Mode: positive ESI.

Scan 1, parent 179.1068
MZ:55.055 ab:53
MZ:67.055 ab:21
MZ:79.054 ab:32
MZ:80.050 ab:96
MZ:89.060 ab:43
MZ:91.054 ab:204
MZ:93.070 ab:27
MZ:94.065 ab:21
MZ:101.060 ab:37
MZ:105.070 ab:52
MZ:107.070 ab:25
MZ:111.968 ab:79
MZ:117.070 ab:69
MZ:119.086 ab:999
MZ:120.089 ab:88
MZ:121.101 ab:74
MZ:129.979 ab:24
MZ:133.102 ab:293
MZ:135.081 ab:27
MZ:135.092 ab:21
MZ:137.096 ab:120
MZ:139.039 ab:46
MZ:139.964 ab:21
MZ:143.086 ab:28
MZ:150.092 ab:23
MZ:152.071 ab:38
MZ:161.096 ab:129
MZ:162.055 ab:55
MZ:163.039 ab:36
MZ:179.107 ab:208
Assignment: Ion C11H15O2+, likely [M+H]+ of C11H14O2; structure open. Confidence 0.76. RT = 2.7 min.
Annotated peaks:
- 55.055: C4H7+
- 91.054: C7H7+
- 105.070: C8H9+
- 117.070: C9H9+
- 119.086: C9H11+
- 121.101: C9H13+
- 133.102: C10H13+
- 137.096: C9H13O+
- 161.096: C11H13O+
- 179.107: precursor

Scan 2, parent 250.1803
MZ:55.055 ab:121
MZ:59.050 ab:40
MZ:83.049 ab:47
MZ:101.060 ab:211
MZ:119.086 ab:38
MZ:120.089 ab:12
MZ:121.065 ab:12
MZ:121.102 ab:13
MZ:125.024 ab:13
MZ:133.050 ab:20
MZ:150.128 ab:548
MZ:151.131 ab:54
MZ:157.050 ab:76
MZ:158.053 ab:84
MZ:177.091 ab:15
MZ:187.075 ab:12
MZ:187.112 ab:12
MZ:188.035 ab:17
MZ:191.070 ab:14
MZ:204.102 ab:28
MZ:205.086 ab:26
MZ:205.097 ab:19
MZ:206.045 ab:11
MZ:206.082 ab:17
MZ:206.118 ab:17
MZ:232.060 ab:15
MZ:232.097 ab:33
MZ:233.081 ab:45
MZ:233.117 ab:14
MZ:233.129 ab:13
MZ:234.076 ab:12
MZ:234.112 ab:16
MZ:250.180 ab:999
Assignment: Ion formula C15H24NO2+; adduct and structure open. This scan alone may not settle the call. Confidence 0.98. RT = 2.7 min.
Annotated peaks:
- 55.055: C4H7+
- 59.050: C3H7O+
- 83.049: C5H7O+
- 101.060: C5H9O2+
- 119.086: C9H11+
- 150.128: C10H16N+
- 250.180: precursor

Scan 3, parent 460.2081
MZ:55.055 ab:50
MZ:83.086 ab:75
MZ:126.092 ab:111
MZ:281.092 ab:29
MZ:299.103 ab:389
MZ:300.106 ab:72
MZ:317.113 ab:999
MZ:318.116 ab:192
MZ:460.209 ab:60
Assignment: Tentative composition C23H30N3O7+. Confidence 0.73. RT = 2.7 min.
Annotated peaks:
- 55.055: C4H7+
- 83.086: C6H11+
- 126.092: C7H12NO+
- 299.103: C16H15N2O4+
- 317.113: C16H17N2O5+
- 460.209: precursor

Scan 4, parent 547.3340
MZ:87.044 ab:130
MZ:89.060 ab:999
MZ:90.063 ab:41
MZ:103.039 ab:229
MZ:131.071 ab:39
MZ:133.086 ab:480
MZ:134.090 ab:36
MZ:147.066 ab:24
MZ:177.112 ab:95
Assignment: Likely dodecaethylene glycol, OCCOCCOCCOCCOCCOCCOCCOCCOCCOCCOCCOCCO (C24H50O13, [M+H]+). Confidence 0.83. RT = 2.7 min.
Candidates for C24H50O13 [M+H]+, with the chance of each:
- 0.83 dodecaethylene glycol, OCCOCCOCCOCCOCCOCCOCCOCCOCCOCCOCCOCCO
- 0.17 not listed
Annotated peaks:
- 87.044: C4H7O2+
- 89.060: C4H9O2+ (piece *CCOCCO)
- 103.039: C4H7O3+
- 133.086: C6H13O3+ (piece *CCOCCOCCO)
- 177.112: C8H17O4+ (piece *CCOCCOCCOCCO)

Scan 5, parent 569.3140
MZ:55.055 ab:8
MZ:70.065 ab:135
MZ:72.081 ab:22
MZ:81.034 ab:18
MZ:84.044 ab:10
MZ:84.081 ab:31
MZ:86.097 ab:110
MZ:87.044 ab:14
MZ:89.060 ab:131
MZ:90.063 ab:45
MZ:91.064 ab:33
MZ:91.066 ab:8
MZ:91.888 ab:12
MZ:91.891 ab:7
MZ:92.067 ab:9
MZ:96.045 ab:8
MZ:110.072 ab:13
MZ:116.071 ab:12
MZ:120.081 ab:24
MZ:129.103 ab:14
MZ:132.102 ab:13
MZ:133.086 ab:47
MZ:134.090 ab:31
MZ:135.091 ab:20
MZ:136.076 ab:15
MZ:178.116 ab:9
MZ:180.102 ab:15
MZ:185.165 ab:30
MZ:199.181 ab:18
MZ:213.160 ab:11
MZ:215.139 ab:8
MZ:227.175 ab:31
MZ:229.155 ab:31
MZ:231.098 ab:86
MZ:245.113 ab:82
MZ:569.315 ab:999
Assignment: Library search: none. Formula: undetermined. Low-mass fragments fit 136.076 C8H10NO+, 133.086 C6H13O3+, 132.102 C6H14NO2+, 129.103 C6H13N2O+, 120.081 C8H10N+, 116.071 C5H10NO2+, 110.072 C5H8N3+, 96.045 C5H6NO+, 89.060 C4H9O2+, 87.044 C4H7O2+, 86.097 C5H12N+, 84.081 C5H10N+, 84.044 C4H6NO+, 81.034 C5H5O+, 72.081 C4H10N+, 70.065 C4H8N+, 55.055 C4H7+. Commonly read as 133.086 (polyethylene glycol unit), 120.081 (phenylalanine immonium), 89.060 (polyethylene glycol unit), though other structures fit. RT = 2.7 min

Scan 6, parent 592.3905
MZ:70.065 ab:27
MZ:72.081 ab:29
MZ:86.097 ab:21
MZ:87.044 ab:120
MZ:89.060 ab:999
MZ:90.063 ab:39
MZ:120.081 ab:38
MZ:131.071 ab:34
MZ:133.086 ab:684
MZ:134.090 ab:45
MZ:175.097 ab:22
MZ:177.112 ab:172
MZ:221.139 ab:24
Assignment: Ion C26H58NO13+, likely [M+NH4]+ of C26H54O13; structure open. Likely class: Organooxygen compounds. Confidence 0.77. RT = 2.7 min.
Candidates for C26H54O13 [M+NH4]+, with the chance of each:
- 0.43 CCOCCOCCOCCOCCOCCOCCOCCOCCOCCOCCOCCOCCO
- 0.05 OCCOCCOCCOCCOCCOCCCCOCCOCCOCCOCCOCCOCCO
- 0.52 not listed
Annotated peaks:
- 87.044: C4H7O2+
- 89.060: C4H9O2+
- 133.086: C6H13O3+
- 177.112: C8H17O4+

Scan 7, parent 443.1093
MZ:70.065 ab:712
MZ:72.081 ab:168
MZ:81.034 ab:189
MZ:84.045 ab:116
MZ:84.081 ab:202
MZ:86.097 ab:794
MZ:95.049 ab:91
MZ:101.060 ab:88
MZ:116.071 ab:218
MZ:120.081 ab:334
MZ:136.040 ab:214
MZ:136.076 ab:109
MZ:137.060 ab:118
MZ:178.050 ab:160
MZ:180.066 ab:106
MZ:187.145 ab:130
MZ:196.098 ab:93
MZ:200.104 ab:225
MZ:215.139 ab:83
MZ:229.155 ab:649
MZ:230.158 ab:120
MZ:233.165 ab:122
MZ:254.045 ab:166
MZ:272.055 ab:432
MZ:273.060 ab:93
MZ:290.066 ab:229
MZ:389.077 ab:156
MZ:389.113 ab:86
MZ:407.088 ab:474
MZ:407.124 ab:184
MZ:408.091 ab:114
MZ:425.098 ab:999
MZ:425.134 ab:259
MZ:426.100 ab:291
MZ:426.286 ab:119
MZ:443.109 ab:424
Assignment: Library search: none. Ranked ion formulas (unconfirmed): C13H25N4O9P2+ 0.15. Losses from the precursor: H2O to 425.098, 2 H2O to 407.088, 3 H2O to 389.077. Low-mass fragments fit 137.060 C8H9O2+, 136.076 C8H10NO+, 120.081 C8H10N+, 116.071 C5H10NO2+, 101.060 C5H9O2+, 95.049 C6H7O+, 86.097 C5H12N+, 84.081 C5H10N+, 84.045 C4H6NO+, 81.034 C5H5O+, 72.081 C4H10N+, 70.065 C4H8N+. Commonly read as 120.081 (phenylalanine immonium), 86.097 (leucine or isoleucine immonium), 84.081 (lysine or pipecolate immonium), though other structures fit. RT = 2.7 min

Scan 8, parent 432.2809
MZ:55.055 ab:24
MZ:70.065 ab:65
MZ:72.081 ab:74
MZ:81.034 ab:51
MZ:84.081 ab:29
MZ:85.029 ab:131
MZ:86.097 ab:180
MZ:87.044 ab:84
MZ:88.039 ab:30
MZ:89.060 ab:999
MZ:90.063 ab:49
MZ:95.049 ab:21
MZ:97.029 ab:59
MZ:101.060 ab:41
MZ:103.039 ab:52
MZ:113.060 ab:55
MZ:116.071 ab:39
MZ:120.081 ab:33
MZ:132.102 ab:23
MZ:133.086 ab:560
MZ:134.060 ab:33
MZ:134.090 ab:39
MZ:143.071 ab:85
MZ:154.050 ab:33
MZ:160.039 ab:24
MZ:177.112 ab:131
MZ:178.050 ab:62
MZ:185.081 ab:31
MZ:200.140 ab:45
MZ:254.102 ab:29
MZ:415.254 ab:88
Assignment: Likely Nonaethylene glycol, OCCOCCOCCOCCOCCOCCOCCOCCOCCO (C18H38O10, [M+NH4]+). Confidence 0.80. RT = 2.7 min.
Candidates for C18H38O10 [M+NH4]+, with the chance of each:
- 0.80 Nonaethylene glycol, OCCOCCOCCOCCOCCOCCOCCOCCOCCO
- 0.20 not listed
Annotated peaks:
- 81.034: C5H5O+
- 85.029: C4H5O2+
- 87.044: C4H7O2+
- 89.060: C4H9O2+ (piece *CCOCCO)
- 97.029: C5H5O2+
- 101.060: C5H9O2+
- 103.039: C4H7O3+
- 113.060: C6H9O2+
- 133.086: C6H13O3+ (piece *CCOCCOCCO)
- 143.071: C7H11O3+
- 177.112: C8H17O4+ (piece *CCOCCOCCOCCO)
- 178.050: C9H8NO3+
- 415.254: C18H39O10+

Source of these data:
Organism or sample type: Homo sapiens
Instrument: Q Exactive
Preparation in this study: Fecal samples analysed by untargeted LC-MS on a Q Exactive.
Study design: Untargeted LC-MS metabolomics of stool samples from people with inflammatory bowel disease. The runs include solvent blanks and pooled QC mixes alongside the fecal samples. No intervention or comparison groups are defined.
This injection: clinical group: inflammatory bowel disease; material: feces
Dataset: IBD Stool Samples Metabolomics
